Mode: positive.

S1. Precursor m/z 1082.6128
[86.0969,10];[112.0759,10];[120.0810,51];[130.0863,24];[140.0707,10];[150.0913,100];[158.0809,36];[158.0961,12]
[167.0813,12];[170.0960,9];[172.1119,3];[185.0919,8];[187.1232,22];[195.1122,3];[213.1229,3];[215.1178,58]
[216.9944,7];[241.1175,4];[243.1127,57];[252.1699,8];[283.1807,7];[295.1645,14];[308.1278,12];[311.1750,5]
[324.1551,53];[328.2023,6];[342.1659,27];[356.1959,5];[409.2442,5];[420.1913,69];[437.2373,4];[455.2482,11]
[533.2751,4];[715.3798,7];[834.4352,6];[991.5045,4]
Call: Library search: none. Formula: undetermined. Small ions: 150.0913 C9H12NO+, 140.0707 C7H10NO2+, 130.0863 C6H12NO2+, 120.0810 C8H10N+, 112.0759 C6H10NO+, 86.0969 C5H12N+. Commonly read as 120.0810 (phenylalanine immonium), though other structures fit. Eluted at 493 s.

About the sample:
Organism or sample type: Rivularia sp.
Mass spectrometer: Q Exactive HF
Study design: Method validation of native metabolomics, where chymotrypsin is infused post-column to detect protein-small molecule binding. Runs include a cyanobacterial crude extract, blanks, QC and standards or purified compounds tested for binding.
Sample: material: cyanobacterial biofilm crude extract
Title: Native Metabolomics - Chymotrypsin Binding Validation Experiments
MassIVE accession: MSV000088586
